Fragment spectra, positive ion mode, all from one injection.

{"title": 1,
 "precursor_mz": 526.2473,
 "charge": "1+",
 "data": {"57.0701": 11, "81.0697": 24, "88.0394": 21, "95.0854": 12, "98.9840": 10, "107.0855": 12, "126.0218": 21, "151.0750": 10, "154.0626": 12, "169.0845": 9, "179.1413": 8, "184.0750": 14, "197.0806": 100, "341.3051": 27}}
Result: Ion formula probably C26H40NO8S+. RT 405 s.
Peaks: 57.0701 C4H9+; 81.0697 C6H9+; 88.0394 C3H6NO2+; 95.0854 C7H11+; 107.0855 C8H11+; 126.0218 C2H8NO3S+; 151.0750 C9H11O2+; 154.0626 C8H10O3+•; 184.0750 C12H10NO+; 197.0806 C10H13O4+
Candidates for C26H39NO8S [M+H]+, with the chance of each: COc1c(O)c(C)c(CC=C(C)CCC=C(C)CCC=C(C)C(=O)NCCS(=O)(=O)O)c(O)c1OC (in silico) (20%); other (80%)

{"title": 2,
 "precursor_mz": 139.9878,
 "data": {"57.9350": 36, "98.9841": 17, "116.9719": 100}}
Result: Reads as inorganic or metal-containing ion. RT 411 s.

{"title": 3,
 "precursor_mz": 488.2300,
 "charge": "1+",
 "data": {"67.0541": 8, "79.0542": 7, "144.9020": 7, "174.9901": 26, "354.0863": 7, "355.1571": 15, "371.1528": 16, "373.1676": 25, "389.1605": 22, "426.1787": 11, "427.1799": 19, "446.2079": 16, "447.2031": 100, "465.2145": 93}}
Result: Small ions: 79.0542 C6H7+, 67.0541 C5H7+. RT 409 s.

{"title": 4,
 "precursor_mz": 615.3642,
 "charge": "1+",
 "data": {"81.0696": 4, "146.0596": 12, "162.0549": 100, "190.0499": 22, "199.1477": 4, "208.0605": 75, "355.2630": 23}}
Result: Ion formula probably C34H51N2O8+. Likely class: Steroids and steroid derivatives. RT 394 s.
Peaks: 81.0696 C6H9+; 146.0596 C9H8NO+; 162.0549 C9H8NO2+; 190.0499 C10H8NO3+; 199.1477 C15H19+; 208.0605 C10H10NO4+; 355.2630 C24H35O2+

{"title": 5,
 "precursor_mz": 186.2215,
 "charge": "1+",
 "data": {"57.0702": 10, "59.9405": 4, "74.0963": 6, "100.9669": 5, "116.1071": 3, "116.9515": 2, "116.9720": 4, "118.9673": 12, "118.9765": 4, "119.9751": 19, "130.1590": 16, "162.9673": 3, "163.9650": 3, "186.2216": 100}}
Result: The ion is C12H28N+. RT 407 s.

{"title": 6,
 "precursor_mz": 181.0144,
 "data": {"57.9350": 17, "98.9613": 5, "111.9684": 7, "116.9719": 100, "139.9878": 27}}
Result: Reads as inorganic or metal-containing ion. RT 422 s.

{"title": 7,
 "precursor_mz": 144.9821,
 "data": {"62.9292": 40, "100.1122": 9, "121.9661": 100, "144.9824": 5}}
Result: Reads as inorganic or metal-containing ion. This scan alone may not settle the call. RT 393 s.

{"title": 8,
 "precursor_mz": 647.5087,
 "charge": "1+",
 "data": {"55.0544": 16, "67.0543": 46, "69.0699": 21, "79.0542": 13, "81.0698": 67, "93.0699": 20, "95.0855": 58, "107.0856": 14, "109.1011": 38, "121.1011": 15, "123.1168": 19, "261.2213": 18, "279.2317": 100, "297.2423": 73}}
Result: Ion formula probably C36H71O9+. Another ion of the same compound would help confirm this. RT 394 s.
Peaks: 55.0544 C4H7+; 67.0543 C5H7+; 69.0699 C5H9+; 79.0542 C6H7+; 81.0698 C6H9+; 93.0699 C7H9+; 95.0855 C7H11+; 107.0856 C8H11+; 109.1011 C8H13+; 121.1011 C9H13+; 123.1168 C9H15+; 261.2213 C18H29O+; 279.2317 C18H31O2+; 297.2423 C18H33O3+

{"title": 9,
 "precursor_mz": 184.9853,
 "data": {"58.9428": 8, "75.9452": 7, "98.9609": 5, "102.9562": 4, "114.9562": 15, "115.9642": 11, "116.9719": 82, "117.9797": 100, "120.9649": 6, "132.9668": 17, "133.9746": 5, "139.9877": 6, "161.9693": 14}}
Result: Reads as inorganic or metal-containing ion. RT 397 s.

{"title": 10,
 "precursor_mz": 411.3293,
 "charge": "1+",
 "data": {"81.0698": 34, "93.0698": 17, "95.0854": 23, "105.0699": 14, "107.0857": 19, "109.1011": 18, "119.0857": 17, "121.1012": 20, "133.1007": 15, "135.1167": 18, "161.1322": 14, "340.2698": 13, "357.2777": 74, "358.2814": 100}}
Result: Small ions: 161.1322 C12H17+, 135.1167 C10H15+, 133.1007 C10H13+, 121.1012 C9H13+, 119.0857 C9H11+, 109.1011 C8H13+, 107.0857 C8H11+, 105.0699 C8H9+, 95.0854 C7H11+, 93.0698 C7H9+, 81.0698 C6H9+. RT 411 s.

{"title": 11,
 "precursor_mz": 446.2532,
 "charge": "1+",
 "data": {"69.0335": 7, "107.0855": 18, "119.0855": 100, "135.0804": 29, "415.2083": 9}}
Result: Ion C25H36NO6+, likely [M+NH4]+ of C25H32O6; structure open. RT 397 s.
Peaks: 69.0335 C4H5O+; 107.0855 C8H11+; 119.0855 C9H11+; 135.0804 C9H11O+
Candidates for C25H32O6 [M+NH4]+, with the chance of each: Cc1ccc(C2OC(C(O)CO)C3OC(c4ccc(C)c(C)c4)OC(C)C3O2)cc1C (13%); Cc1ccc(C2OC3COC(c4ccc(C(C)C)cc4)OC3C(C(O)CO)O2)cc1C (9%); Cc1ccc(C2OCC3OC(c4ccc(C(C)C)cc4)OC(C(O)CO)C3O2)cc1C (5%); other (73%)

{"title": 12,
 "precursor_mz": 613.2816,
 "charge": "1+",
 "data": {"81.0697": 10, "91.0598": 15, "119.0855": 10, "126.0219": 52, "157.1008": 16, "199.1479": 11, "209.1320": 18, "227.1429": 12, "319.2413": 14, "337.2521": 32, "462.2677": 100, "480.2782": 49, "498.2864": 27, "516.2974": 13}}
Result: The ion is C26H49N2O10S2+. Likely class: Steroids and steroid derivatives. RT 411 s.
Peaks: 81.0697 C6H9+; 119.0855 C9H11+; 126.0219 C2H8NO3S+; 157.1008 C12H13+; 199.1479 C15H19+; 227.1429 C16H19O+; 516.2974 C26H46NO7S+

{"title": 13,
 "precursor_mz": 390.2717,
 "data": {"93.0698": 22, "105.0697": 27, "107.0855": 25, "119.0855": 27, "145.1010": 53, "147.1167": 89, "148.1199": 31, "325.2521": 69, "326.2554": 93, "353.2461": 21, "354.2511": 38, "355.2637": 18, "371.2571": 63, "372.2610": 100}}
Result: The ion is C24H37O4+. The selected precursor is its M+1 isotope peak. RT 390 s.

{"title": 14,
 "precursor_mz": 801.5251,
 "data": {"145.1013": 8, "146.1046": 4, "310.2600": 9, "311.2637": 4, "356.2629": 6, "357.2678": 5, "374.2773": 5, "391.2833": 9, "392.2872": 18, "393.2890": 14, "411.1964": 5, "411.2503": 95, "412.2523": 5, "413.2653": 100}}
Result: Ion formula probably C48H74NaO8+. Another ion of the same compound would help confirm this. RT 390 s.
Peaks: 145.1013 C11H13+; 391.2833 C24H39O4+; 411.1964 C28H27O3+; 411.2503 C24H36NaO4+; 413.2653 C24H38NaO4+

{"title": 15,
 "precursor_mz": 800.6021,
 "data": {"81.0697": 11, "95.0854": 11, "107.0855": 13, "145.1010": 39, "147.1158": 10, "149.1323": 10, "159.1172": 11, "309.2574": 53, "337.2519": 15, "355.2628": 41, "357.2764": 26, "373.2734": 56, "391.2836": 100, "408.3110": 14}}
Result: Small ions: 159.1172 C12H15+, 149.1323 C11H17+, 145.1010 C11H13+, 107.0855 C8H11+, 95.0854 C7H11+, 81.0697 C6H9+. RT 411 s.

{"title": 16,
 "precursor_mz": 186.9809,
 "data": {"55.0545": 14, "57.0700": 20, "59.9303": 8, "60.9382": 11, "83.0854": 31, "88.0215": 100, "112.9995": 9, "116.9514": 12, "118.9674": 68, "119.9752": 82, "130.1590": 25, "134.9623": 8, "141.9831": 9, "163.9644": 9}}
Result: Reads as inorganic or metal-containing ion. RT 420 s.

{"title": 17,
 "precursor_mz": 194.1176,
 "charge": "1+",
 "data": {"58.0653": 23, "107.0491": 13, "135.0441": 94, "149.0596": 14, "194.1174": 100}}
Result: [M]+ of C11H16NO2; best candidate, uncertain: (4-carboxyphenyl)methyl-trimethylazanium, C[N+](C)(C)Cc1ccc(C(=O)O)cc1. RT 420 s.
Peaks: 58.0653 C3H8N+; 107.0491 C7H7O+; 135.0441 C8H7O2+; 149.0596 C9H9O2+; 194.1174 C11H16NO2+ (precursor)
Candidates for C11H16NO2 [M]+, with the chance of each: (4-carboxyphenyl)methyl-trimethylazanium, C[N+](C)(C)Cc1ccc(C(=O)O)cc1 (56%); (3-carboxyphenyl)methyl-trimethylazanium, C[N+](C)(C)Cc1cccc(C(=O)O)c1 (6%); other (38%)

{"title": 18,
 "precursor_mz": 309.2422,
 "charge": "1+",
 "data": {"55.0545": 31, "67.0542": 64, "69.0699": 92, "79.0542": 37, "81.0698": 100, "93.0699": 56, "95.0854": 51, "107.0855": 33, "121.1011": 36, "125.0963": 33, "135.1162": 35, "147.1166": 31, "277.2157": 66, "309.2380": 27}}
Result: Tentatively the lipid FA 18:3;O methyl ester (C19H32O3, [M+H]+). RT 416 s.
Peaks: 55.0545 C4H7+; 67.0542 C5H7+; 69.0699 C5H9+; 79.0542 C6H7+; 81.0698 C6H9+; 93.0699 C7H9+; 95.0854 C7H11+; 107.0855 C8H11+; 121.1011 C9H13+; 125.0963 C8H13O+; 135.1162 C10H15+; 147.1166 C11H15+; 277.2157 C18H29O2+

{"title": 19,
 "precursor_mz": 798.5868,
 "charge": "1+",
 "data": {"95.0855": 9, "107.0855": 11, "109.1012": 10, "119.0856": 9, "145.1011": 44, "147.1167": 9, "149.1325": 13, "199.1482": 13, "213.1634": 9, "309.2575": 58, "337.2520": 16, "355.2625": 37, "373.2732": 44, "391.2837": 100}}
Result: [2M+NH4]+ of C24H38O4; probably 12-Ketolithocholic acid, CC(CCC(=O)O)C1CCC2C3CCC4CC(O)CCC4(C)C3CC(=O)C12C or a near isomer. Another ion of the same compound would help confirm this. RT 389 s.
Peaks: 95.0855 C7H11+; 107.0855 C8H11+; 109.1012 C8H13+; 119.0856 C9H11+; 145.1011 C11H13+; 147.1167 C11H15+; 149.1325 C11H17+; 199.1482 C15H19+; 213.1634 C16H21+; 309.2575 C23H33+; 337.2520 C24H33O+; 355.2625 C24H35O2+; 373.2732 C24H37O3+; 391.2837 C24H39O4+

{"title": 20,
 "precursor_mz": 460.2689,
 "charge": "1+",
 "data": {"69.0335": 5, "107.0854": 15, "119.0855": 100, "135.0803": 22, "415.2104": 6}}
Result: Ion formula probably C26H38NO6+. This scan alone may not settle the call. RT 395 s.
Peaks: 69.0335 C4H5O+; 107.0854 C8H11+; 119.0855 C9H11+; 135.0803 C9H11O+; 415.2104 C24H31O6+

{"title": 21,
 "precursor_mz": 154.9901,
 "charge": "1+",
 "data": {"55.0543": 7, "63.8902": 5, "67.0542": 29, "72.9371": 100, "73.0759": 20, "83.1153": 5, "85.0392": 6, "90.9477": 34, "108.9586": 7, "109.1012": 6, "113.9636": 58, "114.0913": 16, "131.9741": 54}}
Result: Probably not a sample metabolite as such: iron adduct ion, FeC4H7N2O+. RT 408 s.

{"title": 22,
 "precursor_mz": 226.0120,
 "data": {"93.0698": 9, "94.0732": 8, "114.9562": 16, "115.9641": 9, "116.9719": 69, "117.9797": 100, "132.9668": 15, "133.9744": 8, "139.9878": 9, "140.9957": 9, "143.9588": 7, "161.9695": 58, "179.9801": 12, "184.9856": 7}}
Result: Reads as inorganic or metal-containing ion. RT 401 s.

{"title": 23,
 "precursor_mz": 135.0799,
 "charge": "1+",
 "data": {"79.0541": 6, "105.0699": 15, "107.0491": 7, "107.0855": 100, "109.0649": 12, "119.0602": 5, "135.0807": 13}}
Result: Ion C9H11O+, likely [M+H]+ of C9H10O; structure open. Likely class: Benzene and substituted derivatives. RT 396 s.
Peaks: 79.0541 C6H7+; 105.0699 C8H9+; 107.0491 C7H7O+; 107.0855 C8H11+; 109.0649 C7H9O+; 135.0807 C9H11O+ (precursor)
Candidates for C9H10O [M+H]+, with the chance of each: 3,4-Dimethylbenzaldehyde, Cc1ccc(C=O)cc1C (15%); 2,4-Dimethylbenzaldehyde, Cc1ccc(C=O)c(C)c1 (7%); 3,5-Dimethylbenzaldehyde, Cc1cc(C)cc(C=O)c1 (4%); other (74%)

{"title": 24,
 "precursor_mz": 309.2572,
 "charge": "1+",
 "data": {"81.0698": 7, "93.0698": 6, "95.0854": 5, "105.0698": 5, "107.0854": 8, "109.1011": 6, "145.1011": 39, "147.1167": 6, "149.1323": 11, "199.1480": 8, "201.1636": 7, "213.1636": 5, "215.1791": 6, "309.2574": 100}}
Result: Ion formula probably C23H33+. This scan alone may not settle the call. RT 389 s.
Peaks: 81.0698 C6H9+; 93.0698 C7H9+; 95.0854 C7H11+; 105.0698 C8H9+; 107.0854 C8H11+; 109.1011 C8H13+; 145.1011 C11H13+; 147.1167 C11H15+; 149.1323 C11H17+; 199.1480 C15H19+; 201.1636 C15H21+; 213.1636 C16H21+; 215.1791 C16H23+; 309.2574 C23H33+ (precursor)

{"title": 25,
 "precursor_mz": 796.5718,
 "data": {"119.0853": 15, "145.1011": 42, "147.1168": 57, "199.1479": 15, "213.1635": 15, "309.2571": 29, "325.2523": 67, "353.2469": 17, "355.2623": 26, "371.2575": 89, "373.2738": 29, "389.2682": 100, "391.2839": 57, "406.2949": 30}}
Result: Ion formula probably C48H78NO8+. RT 390 s.
Peaks: 119.0853 C9H11+; 145.1011 C11H13+; 147.1168 C11H15+; 199.1479 C15H19+; 213.1635 C16H21+; 309.2571 C23H33+; 325.2523 C23H33O+; 353.2469 C24H33O2+; 355.2623 C24H35O2+; 371.2575 C24H35O3+; 373.2738 C24H37O3+; 389.2682 C24H37O4+; 391.2839 C24H39O4+; 406.2949 C24H40NO4+

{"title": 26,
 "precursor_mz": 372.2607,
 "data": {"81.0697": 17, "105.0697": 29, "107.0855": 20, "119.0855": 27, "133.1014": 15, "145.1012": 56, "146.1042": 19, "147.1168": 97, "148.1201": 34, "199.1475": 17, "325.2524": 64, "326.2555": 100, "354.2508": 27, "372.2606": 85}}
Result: The ion is C24H35O3+. Likely class: Steroids and steroid derivatives. The selected precursor is its M+1 isotope peak. RT 390 s.

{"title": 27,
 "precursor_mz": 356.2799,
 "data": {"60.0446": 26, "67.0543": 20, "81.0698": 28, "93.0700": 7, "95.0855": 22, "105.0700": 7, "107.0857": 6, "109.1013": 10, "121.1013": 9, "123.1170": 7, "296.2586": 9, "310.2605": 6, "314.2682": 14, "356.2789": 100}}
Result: Ion C20H38NO4+, likely [M+H]+ of C20H37NO4; structure open. RT 416 s.
Peaks: 60.0446 C2H6NO+; 67.0543 C5H7+; 81.0698 C6H9+; 93.0700 C7H9+; 95.0855 C7H11+; 105.0700 C8H9+; 107.0857 C8H11+; 109.1013 C8H13+; 121.1013 C9H13+; 123.1170 C9H15+; 296.2586 C18H34NO2+; 314.2682 C18H36NO3+; 356.2789 C20H38NO4+ (precursor)

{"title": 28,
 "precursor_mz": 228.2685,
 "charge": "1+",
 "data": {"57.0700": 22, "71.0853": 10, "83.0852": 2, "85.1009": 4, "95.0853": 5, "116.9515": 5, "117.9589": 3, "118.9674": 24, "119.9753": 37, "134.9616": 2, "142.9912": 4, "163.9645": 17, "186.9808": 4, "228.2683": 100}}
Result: Ion formula probably C15H34N+. RT 393 s.

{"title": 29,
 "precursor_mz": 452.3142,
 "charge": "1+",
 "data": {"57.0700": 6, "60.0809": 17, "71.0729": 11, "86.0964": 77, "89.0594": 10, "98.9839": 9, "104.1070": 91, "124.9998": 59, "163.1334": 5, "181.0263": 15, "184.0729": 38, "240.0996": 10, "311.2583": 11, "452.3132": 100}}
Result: Ion C22H47NO6P+, likely [M+H]+ of C22H46NO6P; structure open. Likely class: Glycerophospholipids. RT 424 s.
Peaks: 57.0700 C4H9+; 60.0809 C3H10N+; 86.0964 C5H12N+; 98.9839 H4O4P+; 104.1070 C5H14NO+; 124.9998 C2H6O4P+; 163.1334 C8H19O3+; 181.0263 C5H10O5P+; 184.0729 C5H15NO4P+; 240.0996 C8H19NO5P+; 311.2583 C19H35O3+; 452.3132 C22H47NO6P+ (precursor)

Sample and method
Species: Mus musculus
Acquired on: Q Exactive
Sample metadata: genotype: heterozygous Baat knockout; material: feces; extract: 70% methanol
Title: BAAT knockout mouse metabolome
MassIVE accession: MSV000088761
